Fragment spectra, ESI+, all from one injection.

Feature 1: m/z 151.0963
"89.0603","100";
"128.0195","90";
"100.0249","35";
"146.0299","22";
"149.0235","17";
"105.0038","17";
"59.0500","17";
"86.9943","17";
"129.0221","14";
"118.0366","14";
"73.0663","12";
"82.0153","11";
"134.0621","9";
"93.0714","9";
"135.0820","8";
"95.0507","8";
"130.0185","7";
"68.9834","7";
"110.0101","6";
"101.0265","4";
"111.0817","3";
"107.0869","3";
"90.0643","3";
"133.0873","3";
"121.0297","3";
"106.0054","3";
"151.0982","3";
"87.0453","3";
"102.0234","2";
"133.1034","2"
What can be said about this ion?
[M+H]+ of C6H14O4; a weak lead is Triethylene glycol, OCCOCCOCCO or something close to it. Much of the strong signal is not assigned to this ion. tR 64 s.

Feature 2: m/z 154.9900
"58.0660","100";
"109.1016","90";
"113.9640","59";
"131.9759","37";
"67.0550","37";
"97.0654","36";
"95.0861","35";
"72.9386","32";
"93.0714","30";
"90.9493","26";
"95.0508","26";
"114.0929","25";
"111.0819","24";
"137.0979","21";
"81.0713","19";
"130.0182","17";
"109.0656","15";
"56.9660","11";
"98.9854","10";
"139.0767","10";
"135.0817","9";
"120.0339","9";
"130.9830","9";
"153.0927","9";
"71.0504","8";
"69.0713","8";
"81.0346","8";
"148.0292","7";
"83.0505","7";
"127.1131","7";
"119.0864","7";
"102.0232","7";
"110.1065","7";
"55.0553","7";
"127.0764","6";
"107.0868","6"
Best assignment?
Not annotated. tR 64 s.

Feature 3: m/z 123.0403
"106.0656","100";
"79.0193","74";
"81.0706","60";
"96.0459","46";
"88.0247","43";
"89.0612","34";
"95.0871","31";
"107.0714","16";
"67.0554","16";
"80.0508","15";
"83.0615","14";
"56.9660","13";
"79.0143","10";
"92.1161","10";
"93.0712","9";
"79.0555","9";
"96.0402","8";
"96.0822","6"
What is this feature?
Unknown. tR 64 s.

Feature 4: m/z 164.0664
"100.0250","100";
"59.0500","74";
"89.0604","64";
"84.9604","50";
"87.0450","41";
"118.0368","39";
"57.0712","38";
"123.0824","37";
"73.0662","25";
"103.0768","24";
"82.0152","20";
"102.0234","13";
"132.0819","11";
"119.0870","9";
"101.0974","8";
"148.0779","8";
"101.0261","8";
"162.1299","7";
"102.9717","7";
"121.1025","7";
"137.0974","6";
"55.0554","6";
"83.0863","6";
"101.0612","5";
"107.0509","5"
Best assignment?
By mass alone: 119.0870 C9H11+. tR 65 s.

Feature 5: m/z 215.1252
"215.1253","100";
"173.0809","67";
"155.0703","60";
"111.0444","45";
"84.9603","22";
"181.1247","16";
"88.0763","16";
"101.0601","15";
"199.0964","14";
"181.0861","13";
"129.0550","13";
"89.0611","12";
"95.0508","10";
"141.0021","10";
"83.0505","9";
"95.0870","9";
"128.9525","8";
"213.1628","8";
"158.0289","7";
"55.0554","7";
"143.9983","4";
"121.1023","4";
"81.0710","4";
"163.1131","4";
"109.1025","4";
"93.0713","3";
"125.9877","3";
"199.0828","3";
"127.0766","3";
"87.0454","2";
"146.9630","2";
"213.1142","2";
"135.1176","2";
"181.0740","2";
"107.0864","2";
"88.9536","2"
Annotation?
By mass alone: 89.0611 C4H9O2+. tR 66 s.

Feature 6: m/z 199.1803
"74.0972","100" C4H12N+;
"199.1808","41" C11H23N2O+ precursor;
"100.0763","40" C5H10NO+;
"128.9510","29";
"125.0042","21";
"95.0862","19" C7H11+;
"146.9633","16";
"83.0869","14" C6H11+;
"121.1031","13" C9H13+;
"106.9936","12";
"81.0712","12" C6H9+;
"55.0556","11" C4H7+;
"123.0820","11";
"135.9471","11";
"84.9609","10";
"95.0501","8" C6H7O+;
"93.0712","6" C7H9+;
"158.0043","6";
"55.9356","6";
"69.0711","5" C5H9+;
"75.1011","5";
"183.1039","5";
"158.9632","5";
"57.0712","5" C4H9+;
"114.0561","5";
"153.9575","5";
"72.0455","5" C3H6NO+;
"176.0145","4";
"79.0556","4" C6H7+;
"67.0557","4" C5H7+;
"163.1133","4";
"123.1179","4";
"107.0870","4";
"109.1028","4";
"117.1032","4";
"97.0664","4"
What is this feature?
Likely formula C11H22N2O ([M+H]+, ion C11H23N2O+). Class: Organic carbonic acids and derivatives. tR 66 s.
Structure candidates for C11H22N2O [M+H]+, most likely first: 3-cyclohexyl-1,1-diethylurea, CCN(CC)C(=O)NC1CCCCC1 (36%); not listed (64%)

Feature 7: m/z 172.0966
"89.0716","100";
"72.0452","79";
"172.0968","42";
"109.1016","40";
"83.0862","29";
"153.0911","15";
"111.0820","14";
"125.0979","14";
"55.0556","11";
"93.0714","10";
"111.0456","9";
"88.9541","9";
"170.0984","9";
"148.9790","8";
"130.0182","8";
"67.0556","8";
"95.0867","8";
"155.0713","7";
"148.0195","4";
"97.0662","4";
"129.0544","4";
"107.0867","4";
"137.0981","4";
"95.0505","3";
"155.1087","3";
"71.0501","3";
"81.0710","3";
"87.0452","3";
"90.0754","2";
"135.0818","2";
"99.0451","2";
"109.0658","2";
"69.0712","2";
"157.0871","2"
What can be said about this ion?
Best ion formula, uncertain: C8H14NO3+. tR 66 s.

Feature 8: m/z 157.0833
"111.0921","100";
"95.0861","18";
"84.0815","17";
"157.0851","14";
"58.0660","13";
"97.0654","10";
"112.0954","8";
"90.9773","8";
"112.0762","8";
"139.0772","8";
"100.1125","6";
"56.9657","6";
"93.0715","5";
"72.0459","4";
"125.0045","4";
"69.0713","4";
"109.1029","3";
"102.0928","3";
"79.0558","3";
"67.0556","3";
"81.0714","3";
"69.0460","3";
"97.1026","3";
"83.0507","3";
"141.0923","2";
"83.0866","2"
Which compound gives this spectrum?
By mass alone: 111.0921 C6H11N2+, 84.0815 C5H10N+. tR 67 s.

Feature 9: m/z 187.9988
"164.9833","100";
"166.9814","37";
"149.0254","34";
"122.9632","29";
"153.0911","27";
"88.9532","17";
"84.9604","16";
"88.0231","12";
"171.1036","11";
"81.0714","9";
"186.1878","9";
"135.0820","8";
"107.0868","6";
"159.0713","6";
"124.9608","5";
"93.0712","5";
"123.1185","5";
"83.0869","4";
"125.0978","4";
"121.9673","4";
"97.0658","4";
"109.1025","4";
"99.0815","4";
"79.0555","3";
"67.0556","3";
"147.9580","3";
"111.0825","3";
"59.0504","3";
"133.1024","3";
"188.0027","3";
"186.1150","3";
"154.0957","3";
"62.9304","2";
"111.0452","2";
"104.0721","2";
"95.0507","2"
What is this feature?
Likely inorganic or metal-containing ion. tR 67 s.

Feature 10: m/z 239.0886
"239.0887","100" C10H16NaO5+ precursor;
"194.0995","41";
"89.0612","31" C4H9O2+;
"59.0503","27" C3H7O+;
"87.0454","16" C4H7O2+;
"237.1049","13";
"81.0712","13" C6H9+;
"121.1026","11" C9H13+;
"95.0868","11" C7H11+;
"123.0819","10" C8H11O+;
"105.0347","10" C7H5O+;
"55.0554","9" C4H7+;
"107.0866","9" C8H11+;
"134.1062","9";
"191.0250","8";
"99.0821","8" C6H11O+;
"195.1020","8";
"73.0296","8" C3H5O2+;
"79.0556","8" C6H7+;
"202.0724","8";
"170.9500","8";
"57.0713","7" C4H9+
What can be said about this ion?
The ion is C10H16NaO5+. Another ion of the same compound would help confirm this. tR 67 s.

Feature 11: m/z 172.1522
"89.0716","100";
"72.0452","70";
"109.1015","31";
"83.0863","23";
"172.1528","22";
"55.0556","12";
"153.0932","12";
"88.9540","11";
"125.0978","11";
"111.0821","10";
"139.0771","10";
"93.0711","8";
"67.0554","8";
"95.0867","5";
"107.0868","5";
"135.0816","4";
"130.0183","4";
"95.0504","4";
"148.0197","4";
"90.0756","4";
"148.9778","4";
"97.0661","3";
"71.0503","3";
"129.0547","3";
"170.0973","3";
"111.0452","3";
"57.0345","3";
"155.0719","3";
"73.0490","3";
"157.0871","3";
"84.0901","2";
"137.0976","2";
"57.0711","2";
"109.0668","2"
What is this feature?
Likely formula C9H18N2O ([M+H]+, ion C9H19N2O+). What was isolated is the M+1 isotope of that ion. tR 67 s.

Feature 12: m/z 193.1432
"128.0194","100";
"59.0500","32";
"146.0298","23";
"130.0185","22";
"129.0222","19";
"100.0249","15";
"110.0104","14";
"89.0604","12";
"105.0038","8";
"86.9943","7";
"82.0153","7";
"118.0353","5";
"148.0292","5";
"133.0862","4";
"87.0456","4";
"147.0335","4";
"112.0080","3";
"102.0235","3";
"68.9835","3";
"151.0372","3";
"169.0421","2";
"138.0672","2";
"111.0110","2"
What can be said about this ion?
Best ion formula, uncertain: C9H21O4+. This spectrum alone may not be enough to confirm it. Much of the strong signal is not assigned to this ion. tR 68 s.

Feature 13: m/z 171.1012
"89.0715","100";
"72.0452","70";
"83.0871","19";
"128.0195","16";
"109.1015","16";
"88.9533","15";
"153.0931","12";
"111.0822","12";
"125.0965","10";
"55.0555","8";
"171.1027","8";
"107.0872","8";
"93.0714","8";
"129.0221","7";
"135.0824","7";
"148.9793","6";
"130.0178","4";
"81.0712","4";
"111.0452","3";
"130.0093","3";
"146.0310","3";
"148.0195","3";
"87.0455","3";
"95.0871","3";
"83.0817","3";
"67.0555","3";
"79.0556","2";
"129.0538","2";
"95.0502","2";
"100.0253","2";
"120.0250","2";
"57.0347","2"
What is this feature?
The ion is C9H15O3+. Another ion of the same compound would help confirm this. tR 68 s.

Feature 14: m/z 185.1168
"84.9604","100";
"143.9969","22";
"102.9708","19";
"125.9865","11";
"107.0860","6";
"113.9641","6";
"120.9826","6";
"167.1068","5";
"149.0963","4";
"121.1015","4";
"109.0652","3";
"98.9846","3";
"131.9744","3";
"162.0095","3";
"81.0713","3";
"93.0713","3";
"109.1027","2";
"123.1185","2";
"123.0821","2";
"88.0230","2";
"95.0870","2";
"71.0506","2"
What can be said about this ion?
Best ion formula, uncertain: C10H17O3+. This spectrum alone may not be enough to confirm it. Much of the strong signal is not assigned to this ion. tR 69 s.

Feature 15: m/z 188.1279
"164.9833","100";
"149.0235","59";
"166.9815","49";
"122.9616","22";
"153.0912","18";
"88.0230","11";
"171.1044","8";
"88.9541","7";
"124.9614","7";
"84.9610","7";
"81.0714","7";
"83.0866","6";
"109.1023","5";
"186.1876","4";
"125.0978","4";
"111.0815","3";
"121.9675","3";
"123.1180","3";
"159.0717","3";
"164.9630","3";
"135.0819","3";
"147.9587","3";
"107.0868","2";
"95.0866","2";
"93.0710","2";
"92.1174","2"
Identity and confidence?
Likely formula C9H14O3 ([M+NH4]+, ion C9H18NO3+). Much of the strong signal is not assigned to this ion. tR 69 s.

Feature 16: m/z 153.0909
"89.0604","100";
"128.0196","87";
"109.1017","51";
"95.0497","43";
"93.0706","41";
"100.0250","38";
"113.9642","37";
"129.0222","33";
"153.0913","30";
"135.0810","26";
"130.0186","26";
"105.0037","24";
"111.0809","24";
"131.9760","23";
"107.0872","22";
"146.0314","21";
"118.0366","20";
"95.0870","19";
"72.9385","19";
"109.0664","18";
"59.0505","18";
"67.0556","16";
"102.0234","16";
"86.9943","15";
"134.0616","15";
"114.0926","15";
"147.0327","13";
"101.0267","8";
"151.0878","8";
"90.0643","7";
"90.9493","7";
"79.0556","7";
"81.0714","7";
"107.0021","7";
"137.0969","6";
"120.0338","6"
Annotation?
Likely formula C9H12O2 ([M+H]+, ion C9H13O2+). tR 69 s.

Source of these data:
Organism listed for the study: Law enforcement seizures, Powder
Study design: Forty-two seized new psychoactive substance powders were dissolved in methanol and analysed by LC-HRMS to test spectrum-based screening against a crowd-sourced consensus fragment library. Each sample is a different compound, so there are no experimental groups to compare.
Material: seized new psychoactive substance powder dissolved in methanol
Extract: methanol
Data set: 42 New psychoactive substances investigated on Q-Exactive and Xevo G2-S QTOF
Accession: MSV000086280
